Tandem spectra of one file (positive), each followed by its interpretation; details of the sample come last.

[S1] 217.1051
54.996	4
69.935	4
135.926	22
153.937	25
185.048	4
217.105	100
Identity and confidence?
Likely inorganic or metal-containing ion. A better scan would help confirm this. It comes off at 10.5 min.

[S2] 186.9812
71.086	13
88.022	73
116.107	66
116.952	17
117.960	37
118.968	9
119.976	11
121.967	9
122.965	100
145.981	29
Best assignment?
Likely inorganic or metal-containing ion. It comes off at 10.5 min.

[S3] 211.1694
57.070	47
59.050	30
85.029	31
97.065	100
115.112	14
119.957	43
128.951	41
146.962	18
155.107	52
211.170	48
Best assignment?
C13H23O2+; most likely C13H22O2 as [M+H]+. No structure assigned. It comes off at 10.5 min.
Fragment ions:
  57.070 C4H9+
  59.050 C3H7O+
  85.029 C4H5O2+
  97.065 C6H9O+
  115.112 C7H15O+ loss of C6H8O
  155.107 C9H15O2+ loss of C4H8
  211.170 C13H23O2+ (precursor)

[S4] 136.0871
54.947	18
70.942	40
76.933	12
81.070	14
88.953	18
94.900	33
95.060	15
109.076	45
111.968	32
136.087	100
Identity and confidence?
Composition C7H10N3+; not identified further. It comes off at 10.5 min.

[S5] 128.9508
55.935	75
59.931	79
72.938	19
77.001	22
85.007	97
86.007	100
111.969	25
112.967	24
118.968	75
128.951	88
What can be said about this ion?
Likely inorganic or metal-containing ion. It comes off at 10.5 min.

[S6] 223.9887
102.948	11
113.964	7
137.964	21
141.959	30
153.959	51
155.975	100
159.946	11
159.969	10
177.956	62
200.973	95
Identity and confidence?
Likely inorganic or metal-containing ion. It comes off at 10.5 min.

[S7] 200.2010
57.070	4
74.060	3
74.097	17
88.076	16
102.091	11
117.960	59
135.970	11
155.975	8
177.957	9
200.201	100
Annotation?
C12H26NO+; most likely C12H25NO as [M+H]+. No structure assigned. It comes off at 10.5 min.

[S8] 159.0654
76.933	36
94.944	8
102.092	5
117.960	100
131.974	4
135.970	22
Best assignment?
Likely inorganic or metal-containing ion. It comes off at 10.5 min.

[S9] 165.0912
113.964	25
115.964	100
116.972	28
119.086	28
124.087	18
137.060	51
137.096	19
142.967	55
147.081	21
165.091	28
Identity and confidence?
C10H13O2+; most likely C10H12O2 as [M+H]+. No structure assigned. Much of the strong signal is not assigned to this ion. It comes off at 10.5 min.

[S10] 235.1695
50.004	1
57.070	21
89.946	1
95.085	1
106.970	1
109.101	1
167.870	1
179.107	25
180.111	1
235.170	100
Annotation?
Tentatively 3,5-Ditert-butyl-4-hydroxybenzaldehyde, CC(C)(C)c1cc(C=O)cc(C(C)(C)C)c1O or a related isomer (C15H22O2, [M+H]+). It comes off at 10.5 min.
Fragment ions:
  57.070 C4H9+
  95.085 C7H11+
  109.101 C8H13+
  179.107 C11H15O2+ loss of C4H8
  235.170 C15H23O2+ (precursor)
Structure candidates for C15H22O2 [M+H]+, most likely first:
  3,5-Ditert-butyl-4-hydroxybenzaldehyde, CC(C)(C)c1cc(C=O)cc(C(C)(C)C)c1O, p=0.43
  3,5-Di-tert-butylsalicylaldehyde, CC(C)(C)c1cc(C=O)c(O)c(C(C)(C)C)c1, p=0.06
  something else, p=0.51

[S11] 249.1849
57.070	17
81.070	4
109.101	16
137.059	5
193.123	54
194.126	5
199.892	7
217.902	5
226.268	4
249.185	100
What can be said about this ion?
Tentatively 3',5'-Bis(tert-butyl)-4'-hydroxyacetophenone, CC(=O)c1cc(C(C)(C)C)c(O)c(C(C)(C)C)c1 or a related isomer (C16H24O2, [M+H]+). It comes off at 10.5 min.
Fragment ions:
  57.070 C4H9+
  81.070 C6H9+
  109.101 C8H13+
  137.059 C8H9O2+
  193.123 C12H17O2+ loss of C4H8
  249.185 C16H25O2+ (precursor)
Structure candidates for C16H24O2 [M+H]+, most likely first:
  3',5'-Bis(tert-butyl)-4'-hydroxyacetophenone, CC(=O)c1cc(C(C)(C)C)c(O)c(C(C)(C)C)c1, p=0.38
  1-(3,5-ditert-butyl-2-hydroxyphenyl)ethanone, CC(=O)c1cc(C(C)(C)C)cc(C(C)(C)C)c1O, p=0.03
  7-tert-butyl-2,2,8-trimethyl-3,4-dihydrochromen-6-ol, Cc1c2c(cc(O)c1C(C)(C)C)CCC(C)(C)O2, p=0.03
  something else, p=0.56

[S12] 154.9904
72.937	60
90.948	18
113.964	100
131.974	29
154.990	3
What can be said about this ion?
Likely inorganic or metal-containing ion. It comes off at 10.6 min.

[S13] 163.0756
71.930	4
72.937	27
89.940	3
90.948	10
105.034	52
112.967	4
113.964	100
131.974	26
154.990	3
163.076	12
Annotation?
Composition C10H11O2+; not identified further. Much of the strong signal is not assigned to this ion. It comes off at 10.6 min.

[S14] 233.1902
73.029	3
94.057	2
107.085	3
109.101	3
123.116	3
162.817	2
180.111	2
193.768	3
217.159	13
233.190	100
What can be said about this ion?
C16H25O+; most likely C16H24O as [M+H]+. No structure assigned. It comes off at 10.6 min.
Fragment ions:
  107.085 C8H11+
  109.101 C8H13+
  123.116 C9H15+
  217.159 C15H21O+ loss of CH4
  233.190 C16H25O+ (precursor)
Structure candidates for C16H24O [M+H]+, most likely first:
  1-(2,6,6-Trimethyl-2-cyclohexen-1-yl)-1,6-heptadien-3-one, C=CCCC(=O)C=CC1C(C)=CCCC1(C)C, p=0.38
  1-(1,2,3-trimethylcyclohex-2-en-1-yl)hepta-1,6-dien-3-one, C=CCCC(=O)C=CC1(C)CCCC(C)=C1C, p=0.07
  CC(=O)C1CC=C(C2CC=C(C)C2(C)C)CC1, p=0.07
  something else, p=0.48

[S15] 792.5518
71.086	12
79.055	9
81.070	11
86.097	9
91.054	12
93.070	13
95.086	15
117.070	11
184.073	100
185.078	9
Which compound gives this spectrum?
Ion formula probably C45H79NO8P+. It comes off at 10.6 min.
Fragment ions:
  71.086 C5H11+
  79.055 C6H7+
  81.070 C6H9+
  86.097 C5H12N+
  91.054 C7H7+
  93.070 C7H9+
  95.086 C7H11+
  117.070 C9H9+
  184.073 C5H15NO4P+

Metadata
Instrument: Q Exactive
Sample: run type: blank
Study: ABX 3D Mouse Plates 22-28
Repository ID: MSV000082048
